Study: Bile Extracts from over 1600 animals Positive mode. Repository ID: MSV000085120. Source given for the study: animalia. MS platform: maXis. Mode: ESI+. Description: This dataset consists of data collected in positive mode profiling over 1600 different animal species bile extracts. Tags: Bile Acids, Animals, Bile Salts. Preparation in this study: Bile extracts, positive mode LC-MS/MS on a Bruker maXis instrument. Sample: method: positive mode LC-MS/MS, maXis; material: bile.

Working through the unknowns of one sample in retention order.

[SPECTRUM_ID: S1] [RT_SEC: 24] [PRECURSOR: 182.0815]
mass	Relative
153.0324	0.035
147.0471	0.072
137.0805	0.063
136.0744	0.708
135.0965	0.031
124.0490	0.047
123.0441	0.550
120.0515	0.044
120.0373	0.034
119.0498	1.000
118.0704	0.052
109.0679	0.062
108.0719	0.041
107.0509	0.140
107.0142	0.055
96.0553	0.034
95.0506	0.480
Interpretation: Likely Tyrosine, NC(Cc1ccc(O)cc1)C(=O)O (C9H11NO3, [M+H]+). Likely class: Carboxylic acids and derivatives. This scan alone may not settle the call.
Annotated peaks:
m/z 136.0744 C8H10NO+ tyrosine immonium
m/z 123.0441 C7H7O2+ (C2H5NO lost)
m/z 119.0498 C8H7O+ (CH5NO2 lost)
Structure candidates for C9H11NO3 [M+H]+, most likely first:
Tyrosine, NC(Cc1ccc(O)cc1)C(=O)O (0.87)
not listed (0.13)

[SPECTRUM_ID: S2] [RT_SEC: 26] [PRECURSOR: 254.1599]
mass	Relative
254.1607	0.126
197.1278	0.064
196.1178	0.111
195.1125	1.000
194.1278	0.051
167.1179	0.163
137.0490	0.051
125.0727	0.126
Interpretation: Tentatively Verpacamide A, NC(N)=NCCCC1NC(=O)C2CCCN2C1=O or a related isomer (C11H19N5O2, [M+H]+). Likely class: Carboxylic acids and derivatives.
Annotated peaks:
m/z 254.1607 C11H20N5O2+ precursor
m/z 197.1278 C10H17N2O2+ (CH3N3 lost)
m/z 195.1125 C10H15N2O2+ (CH5N3 lost)
m/z 194.1278 C10H16N3O+ (CH4N2O lost)
m/z 167.1179 C9H15N2O+ (C2H5N3O lost)
Structure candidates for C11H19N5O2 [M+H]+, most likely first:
Verpacamide A, NC(N)=NCCCC1NC(=O)C2CCCN2C1=O (0.67)
not listed (0.33)

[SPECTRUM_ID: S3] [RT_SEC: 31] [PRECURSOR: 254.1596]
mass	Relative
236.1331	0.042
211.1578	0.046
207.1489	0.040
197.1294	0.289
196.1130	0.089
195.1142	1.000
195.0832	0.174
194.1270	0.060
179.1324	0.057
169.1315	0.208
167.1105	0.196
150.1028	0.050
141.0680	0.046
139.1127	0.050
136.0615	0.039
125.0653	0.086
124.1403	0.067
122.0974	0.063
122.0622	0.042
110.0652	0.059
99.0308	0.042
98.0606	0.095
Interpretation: Tentatively Verpacamide A, NC(N)=NCCCC1NC(=O)C2CCCN2C1=O or a related isomer (C11H19N5O2, [M+H]+). This scan alone may not settle the call.
Annotated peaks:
m/z 197.1294 C10H17N2O2+ (CH3N3 lost)
m/z 195.1142 C10H15N2O2+ (CH5N3 lost)
m/z 194.1270 C10H16N3O+ (CH4N2O lost)
m/z 150.1028 C8H12N3+
m/z 122.0974 C8H12N+
m/z 98.0606 C5H8NO+
Structure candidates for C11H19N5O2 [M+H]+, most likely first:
Verpacamide A, NC(N)=NCCCC1NC(=O)C2CCCN2C1=O (0.57)
not listed (0.43)

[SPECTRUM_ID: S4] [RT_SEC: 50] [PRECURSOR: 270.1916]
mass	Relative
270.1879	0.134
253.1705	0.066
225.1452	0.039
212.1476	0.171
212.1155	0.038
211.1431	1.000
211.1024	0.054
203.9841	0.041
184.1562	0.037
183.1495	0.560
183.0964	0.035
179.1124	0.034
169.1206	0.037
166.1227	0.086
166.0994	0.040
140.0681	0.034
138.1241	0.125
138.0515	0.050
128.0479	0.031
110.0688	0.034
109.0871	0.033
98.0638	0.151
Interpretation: Tentatively cyclo(L-Leu-Arg), CC(C)CC1NC(=O)C(CCCNC(=N)N)NC1=O or a related isomer (C12H23N5O2, [M+H]+). Likely class: Carboxylic acids and derivatives.
Annotated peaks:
m/z 211.1431 C11H19N2O2+ (CH5N3 lost)
m/z 183.1495 C10H19N2O+ (C2H5N3O lost)
m/z 166.1227 C10H16NO+
Structure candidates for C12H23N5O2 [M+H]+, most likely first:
cyclo(L-Leu-Arg), CC(C)CC1NC(=O)C(CCCNC(=N)N)NC1=O (0.43)
CCC(C)C1NC(=O)C(CCCNC(=N)N)NC1=O (in silico) (0.06)
not listed (0.51)

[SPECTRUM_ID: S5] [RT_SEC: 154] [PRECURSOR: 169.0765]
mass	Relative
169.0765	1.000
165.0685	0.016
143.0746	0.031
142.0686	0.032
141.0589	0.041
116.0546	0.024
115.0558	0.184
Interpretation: Ion formula C11H9N2+; adduct and structure open. This scan alone may not settle the call.

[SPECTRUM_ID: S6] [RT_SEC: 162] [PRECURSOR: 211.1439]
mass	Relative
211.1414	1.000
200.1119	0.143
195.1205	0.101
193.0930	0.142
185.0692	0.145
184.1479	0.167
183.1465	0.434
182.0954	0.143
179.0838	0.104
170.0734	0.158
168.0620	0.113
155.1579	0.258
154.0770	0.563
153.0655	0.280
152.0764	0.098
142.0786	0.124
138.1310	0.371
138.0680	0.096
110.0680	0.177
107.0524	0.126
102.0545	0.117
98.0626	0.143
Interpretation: Tentative composition C11H19N2O2+.

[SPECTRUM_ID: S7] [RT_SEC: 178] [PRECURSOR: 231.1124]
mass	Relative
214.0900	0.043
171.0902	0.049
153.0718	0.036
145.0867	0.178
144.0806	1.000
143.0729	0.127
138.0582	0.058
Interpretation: Ion C13H15N2O2+, likely [M+H]+ of C13H14N2O2; structure open. This scan alone may not settle the call.
Annotated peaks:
m/z 171.0902 C11H11N2+ (C2H4O2 lost)
m/z 144.0806 C10H10N+ (C3H5NO2 lost)

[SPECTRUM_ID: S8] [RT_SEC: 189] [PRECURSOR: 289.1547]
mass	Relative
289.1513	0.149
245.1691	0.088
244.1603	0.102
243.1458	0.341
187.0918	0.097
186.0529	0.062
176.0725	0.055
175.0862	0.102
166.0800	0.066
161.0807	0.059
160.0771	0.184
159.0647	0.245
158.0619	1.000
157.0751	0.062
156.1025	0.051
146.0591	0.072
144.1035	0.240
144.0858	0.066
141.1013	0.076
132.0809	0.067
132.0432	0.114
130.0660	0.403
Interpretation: Ion formula C16H21N2O3+; adduct and structure open. This scan alone may not settle the call. Some main peaks are unassigned, so the spectrum may be mixed.

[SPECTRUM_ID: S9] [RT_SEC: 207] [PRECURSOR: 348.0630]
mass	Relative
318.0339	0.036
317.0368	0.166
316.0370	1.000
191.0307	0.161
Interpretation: [M+H]+ of C15H13N3O5S; best candidate, uncertain: COC(=O)Nc1nc2ccc(S(=O)(=O)c3ccc(O)cc3)cc2[nH]1. Likely class: Benzimidazoles.
Annotated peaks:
m/z 316.0370 C14H10N3O4S+ (CH4O lost)
Structure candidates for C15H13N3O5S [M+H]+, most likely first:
COC(=O)Nc1nc2ccc(S(=O)(=O)c3ccc(O)cc3)cc2[nH]1 (0.65)
not listed (0.35)

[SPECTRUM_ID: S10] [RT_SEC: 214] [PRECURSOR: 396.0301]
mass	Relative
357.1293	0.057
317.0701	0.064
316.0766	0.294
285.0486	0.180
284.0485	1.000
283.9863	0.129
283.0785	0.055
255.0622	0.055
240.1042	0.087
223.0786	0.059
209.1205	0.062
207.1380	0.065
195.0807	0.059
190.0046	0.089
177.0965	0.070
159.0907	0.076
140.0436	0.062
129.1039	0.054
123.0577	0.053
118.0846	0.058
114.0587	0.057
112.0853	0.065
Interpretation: Tentative composition C15H14N3O6S2+. This scan alone may not settle the call.
Annotated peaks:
m/z 316.0766 C15H14N3O3S+ (SO3 lost)
m/z 285.0486 C14H9N2O5+
m/z 284.0485 C14H10N3O2S+
m/z 255.0622 C10H11N2O6+
m/z 195.0807 C14H11O+
m/z 159.0907 C10H11N2+

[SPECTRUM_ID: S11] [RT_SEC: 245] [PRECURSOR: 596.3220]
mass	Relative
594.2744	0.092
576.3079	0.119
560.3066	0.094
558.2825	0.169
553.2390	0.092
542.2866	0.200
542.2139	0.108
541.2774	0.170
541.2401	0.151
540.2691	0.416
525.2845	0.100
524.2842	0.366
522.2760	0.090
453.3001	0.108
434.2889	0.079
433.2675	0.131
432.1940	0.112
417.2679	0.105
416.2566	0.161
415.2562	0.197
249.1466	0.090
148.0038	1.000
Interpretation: Tentative composition C29H51NNaO8S+. Likely class: Steroids and steroid derivatives.

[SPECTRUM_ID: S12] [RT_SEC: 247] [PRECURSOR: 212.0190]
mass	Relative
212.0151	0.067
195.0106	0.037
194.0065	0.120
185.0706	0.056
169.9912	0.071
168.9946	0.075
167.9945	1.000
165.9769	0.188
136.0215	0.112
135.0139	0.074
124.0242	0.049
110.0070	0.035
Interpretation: Likely 2-(1,3-benzothiazol-2-ylsulfanyl)ethanol, OCCSc1nc2ccccc2s1 (C9H9NOS2, [M+H]+). Likely class: Benzothiazoles.
Annotated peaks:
m/z 167.9945 C7H6NS2+ (C2H4O lost)
m/z 165.9769 C7H4NS2+ (C2H6O lost)
m/z 136.0215 C7H6NS+ (piece *c1nc2ccccc2s1)
Structure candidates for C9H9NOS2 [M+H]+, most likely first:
2-(1,3-benzothiazol-2-ylsulfanyl)ethanol, OCCSc1nc2ccccc2s1 (0.72)
1-(1,3-benzothiazol-2-ylsulfanyl)ethanol, CC(O)Sc1nc2ccccc2s1 (0.03)
2-(2,1-benzothiazol-3-ylsulfanyl)ethanol, OCCSc1snc2ccccc12 (0.03)
not listed (0.22)

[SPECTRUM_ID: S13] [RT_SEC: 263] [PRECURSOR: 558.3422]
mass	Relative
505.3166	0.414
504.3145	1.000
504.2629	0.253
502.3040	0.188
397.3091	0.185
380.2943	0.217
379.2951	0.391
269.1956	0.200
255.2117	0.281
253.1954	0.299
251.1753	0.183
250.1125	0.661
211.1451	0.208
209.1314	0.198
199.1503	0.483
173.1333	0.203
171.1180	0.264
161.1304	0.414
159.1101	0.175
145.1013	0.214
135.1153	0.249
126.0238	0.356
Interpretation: Tentative composition C29H52NO7S+. Likely class: Steroids and steroid derivatives.
Annotated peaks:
m/z 504.3145 C29H46NO4S+ (3 H2O lost)
m/z 253.1954 C19H25+
m/z 250.1125 C10H20NO4S+
m/z 209.1314 C16H17+
m/z 199.1503 C12H23S+
m/z 173.1333 C13H17+
m/z 171.1180 C13H15+
m/z 145.1013 C11H13+
m/z 135.1153 C10H15+
Structure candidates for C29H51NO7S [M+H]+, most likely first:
CC(CCCC(C)C1CCC2C3C(O)CC4CC(O)CCC4(C)C3CC(O)C12C)C(=O)NCCS(=O)(=O)O (0.21)
CC(CCCC(C)C1CCC2C3C(O)CC4CC(O)CC(O)C4(C)C3CCC12C)C(=O)NCCS(=O)(=O)O (0.06)
CC(C)C(CS(=O)(=O)O)NC(=O)CCC(C)C1CCC2C3C(O)CC4CC(O)CCC4(C)C3CC(O)C12C (0.04)
CC(CCCC(C)C1C(O)CC2C3C(O)CC4CC(O)CCC4(C)C3CCC21C)C(=O)NCCS(=O)(=O)O (in silico) (0.04)
not listed (0.65)

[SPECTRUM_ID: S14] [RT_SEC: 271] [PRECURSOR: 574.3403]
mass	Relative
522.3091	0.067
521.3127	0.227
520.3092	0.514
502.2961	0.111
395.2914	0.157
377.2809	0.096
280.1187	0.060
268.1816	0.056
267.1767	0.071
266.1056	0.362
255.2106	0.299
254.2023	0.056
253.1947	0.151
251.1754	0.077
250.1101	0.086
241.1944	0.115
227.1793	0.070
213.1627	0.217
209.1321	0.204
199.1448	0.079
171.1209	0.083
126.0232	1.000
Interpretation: Ion C29H52NO8S+, likely [M+H]+ of C29H51NO8S; structure open. Likely class: Steroids and steroid derivatives.
Annotated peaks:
m/z 522.3091 C25H48NO8S+ (C4H4 lost)
m/z 520.3092 C29H46NO5S+ (3 H2O lost)
m/z 502.2961 C29H44NO4S+ (H8O4 lost)
m/z 395.2914 C27H39O2+
m/z 377.2809 C27H37O+
m/z 267.1767 C16H27OS+
m/z 266.1056 C10H20NO5S+
m/z 255.2106 C19H27+
m/z 253.1947 C19H25+
m/z 250.1101 C10H20NO4S+
m/z 241.1944 C18H25+
m/z 227.1793 C17H23+
m/z 213.1627 C16H21+
m/z 209.1321 C16H17+
m/z 171.1209 C10H19S+
m/z 126.0232 C2H8NO3S+
Structure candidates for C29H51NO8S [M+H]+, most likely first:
CC(CCCC(C)C1CC(O)C2C3CC(O)C4(O)CC(O)CCC4(C)C3CCC12C)C(=O)NCCS(=O)(=O)O (0.07)
CC(CCC(O)C(C)C1C(O)CC2C3C(O)CC4CC(O)CCC4(C)C3CCC21C)C(=O)NCCS(=O)(=O)O (in silico) (0.05)
not listed (0.88)

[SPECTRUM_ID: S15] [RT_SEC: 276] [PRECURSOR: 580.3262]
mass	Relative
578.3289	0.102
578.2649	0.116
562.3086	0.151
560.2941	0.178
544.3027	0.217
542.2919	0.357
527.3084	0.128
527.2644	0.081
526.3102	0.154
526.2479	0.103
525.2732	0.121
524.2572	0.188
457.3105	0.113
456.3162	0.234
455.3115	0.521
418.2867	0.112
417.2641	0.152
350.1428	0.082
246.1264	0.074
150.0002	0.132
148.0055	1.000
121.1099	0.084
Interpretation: Tentative composition C29H51NNaO7S+. Likely class: Steroids and steroid derivatives.
Annotated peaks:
m/z 148.0055 C4H6NO3S+

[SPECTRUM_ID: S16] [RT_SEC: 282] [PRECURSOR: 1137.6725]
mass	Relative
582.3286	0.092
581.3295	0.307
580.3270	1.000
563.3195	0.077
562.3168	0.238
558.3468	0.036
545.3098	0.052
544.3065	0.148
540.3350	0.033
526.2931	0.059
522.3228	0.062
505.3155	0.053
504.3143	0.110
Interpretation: Tentative composition C58H102N2NaO14S2+. Some main peaks are unassigned, so the spectrum may be mixed.

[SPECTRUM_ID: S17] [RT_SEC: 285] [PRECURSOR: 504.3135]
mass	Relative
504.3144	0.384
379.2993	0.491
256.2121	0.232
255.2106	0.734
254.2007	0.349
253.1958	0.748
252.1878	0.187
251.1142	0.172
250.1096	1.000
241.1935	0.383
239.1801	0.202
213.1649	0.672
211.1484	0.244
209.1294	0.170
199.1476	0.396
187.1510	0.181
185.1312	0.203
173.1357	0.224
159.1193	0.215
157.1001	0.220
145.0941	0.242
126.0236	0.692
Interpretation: Tentative composition C29H46NO4S+. May be an in-source fragment.
Annotated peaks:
m/z 504.3144 C29H46NO4S+ precursor
m/z 255.2106 C19H27+
m/z 250.1096 C10H20NO4S+
m/z 241.1935 C18H25+
m/z 211.1484 C16H19+
m/z 199.1476 C15H19+
m/z 187.1510 C11H23S+
m/z 185.1312 C14H17+
m/z 173.1357 C10H21S+
m/z 159.1193 C9H19S+
m/z 157.1001 C12H13+

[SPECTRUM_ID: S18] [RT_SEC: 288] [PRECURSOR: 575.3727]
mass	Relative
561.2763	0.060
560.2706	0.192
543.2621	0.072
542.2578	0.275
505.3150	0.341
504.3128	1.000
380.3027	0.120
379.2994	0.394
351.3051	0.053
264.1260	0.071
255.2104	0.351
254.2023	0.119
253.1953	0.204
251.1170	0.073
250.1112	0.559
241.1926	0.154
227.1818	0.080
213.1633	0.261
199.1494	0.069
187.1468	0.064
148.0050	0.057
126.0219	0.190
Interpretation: Tentatively CC(CCCC(C)C1CCC2C3C(O)CC4CC(O)CCC4(C)C3CC(O)C12C)C(=O)NCCS(=O)(=O)O or a related isomer (C29H51NO7S, [M+NH4]+). Likely class: Steroids and steroid derivatives.
Annotated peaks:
m/z 504.3128 C29H46NO4S+ (H9NO3 lost)
m/z 264.1260 C11H22NO4S+
m/z 255.2104 C19H27+
m/z 253.1953 C19H25+
m/z 250.1112 C10H20NO4S+
m/z 227.1818 C14H27S+
m/z 213.1633 C16H21+
m/z 187.1468 C14H19+
m/z 148.0050 C4H6NO3S+
m/z 126.0219 C2H8NO3S+
Structure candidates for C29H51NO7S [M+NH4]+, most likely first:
CC(CCCC(C)C1CCC2C3C(O)CC4CC(O)CCC4(C)C3CC(O)C12C)C(=O)NCCS(=O)(=O)O (0.15)
CC(CCCC(C)C1C(O)CC2C3C(O)CC4CC(O)CCC4(C)C3CCC21C)C(=O)NCCS(=O)(=O)O (in silico) (0.05)
not listed (0.80)

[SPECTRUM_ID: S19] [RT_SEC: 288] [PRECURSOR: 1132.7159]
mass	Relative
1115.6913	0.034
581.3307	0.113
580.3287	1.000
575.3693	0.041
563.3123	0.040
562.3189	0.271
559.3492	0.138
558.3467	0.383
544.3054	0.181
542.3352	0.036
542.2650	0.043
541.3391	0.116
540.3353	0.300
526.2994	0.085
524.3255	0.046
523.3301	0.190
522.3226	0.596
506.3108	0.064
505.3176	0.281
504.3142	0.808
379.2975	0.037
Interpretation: Ion formula C58H106N3O14S2+; adduct and structure open. This ion alone may not settle the call. Some main peaks are unassigned, so the spectrum may be mixed.

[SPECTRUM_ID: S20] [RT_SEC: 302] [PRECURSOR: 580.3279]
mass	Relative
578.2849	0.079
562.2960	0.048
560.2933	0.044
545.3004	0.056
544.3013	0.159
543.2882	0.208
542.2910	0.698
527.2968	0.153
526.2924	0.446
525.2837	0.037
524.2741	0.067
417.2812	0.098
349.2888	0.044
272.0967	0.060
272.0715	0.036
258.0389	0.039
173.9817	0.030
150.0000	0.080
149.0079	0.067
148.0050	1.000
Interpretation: Tentatively CC(CCCC(C)C1CCC2C3C(O)CC4CC(O)CCC4(C)C3CC(O)C12C)C(=O)NCCS(=O)(=O)O or a related isomer (C29H51NO7S, [M+Na]+). Likely class: Steroids and steroid derivatives.
Annotated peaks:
m/z 272.0967 C12H18NO4S+
Structure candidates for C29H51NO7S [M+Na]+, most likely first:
CC(CCCC(C)C1CCC2C3C(O)CC4CC(O)CCC4(C)C3CC(O)C12C)C(=O)NCCS(=O)(=O)O (0.10)
CC(CCC(O)C(C)C(=O)NCCS(=O)(=O)O)C1CCC2C3C(O)CC4CC(O)CCC4(C)C3CCC12C (in silico) (0.05)
not listed (0.85)

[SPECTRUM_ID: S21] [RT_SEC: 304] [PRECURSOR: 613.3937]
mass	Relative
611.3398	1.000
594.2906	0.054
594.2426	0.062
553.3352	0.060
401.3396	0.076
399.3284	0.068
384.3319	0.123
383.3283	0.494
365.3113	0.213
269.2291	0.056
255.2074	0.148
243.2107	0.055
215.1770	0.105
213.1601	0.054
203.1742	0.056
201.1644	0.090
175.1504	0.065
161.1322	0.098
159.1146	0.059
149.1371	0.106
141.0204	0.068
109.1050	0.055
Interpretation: Tentative composition C33H57O10+.

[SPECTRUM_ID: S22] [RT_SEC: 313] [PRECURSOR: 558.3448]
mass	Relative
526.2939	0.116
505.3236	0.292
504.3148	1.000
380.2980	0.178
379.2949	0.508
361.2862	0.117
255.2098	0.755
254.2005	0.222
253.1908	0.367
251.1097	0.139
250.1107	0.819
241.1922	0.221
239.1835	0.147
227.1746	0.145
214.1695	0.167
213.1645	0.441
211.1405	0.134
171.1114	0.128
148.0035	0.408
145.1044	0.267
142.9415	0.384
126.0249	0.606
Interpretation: Tentatively CC(CCCC(C)C1CCC2C3C(O)CC4CC(O)CCC4(C)C3CC(O)C12C)C(=O)NCCS(=O)(=O)O or a related isomer (C29H51NO7S, [M+H]+). Likely class: Steroids and steroid derivatives.
Annotated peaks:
m/z 504.3148 C29H46NO4S+ (3 H2O lost)
m/z 361.2862 C27H37+
m/z 255.2098 C19H27+
m/z 250.1107 C10H20NO4S+
m/z 239.1835 C15H27S+
m/z 213.1645 C16H21+
m/z 145.1044 C8H17S+
Structure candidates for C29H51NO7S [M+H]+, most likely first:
CC(CCCC(C)C1CCC2C3C(O)CC4CC(O)CCC4(C)C3CC(O)C12C)C(=O)NCCS(=O)(=O)O (0.27)
CC(CCCC(C)C1C(O)CC2C3C(O)CC4CC(O)CCC4(C)C3CCC21C)C(=O)NCCS(=O)(=O)O (in silico) (0.06)
CC(CCCC(C)C1CCC2C3C(O)CC4CC(O)CC(O)C4(C)C3CCC12C)C(=O)NCCS(=O)(=O)O (0.05)
not listed (0.62)
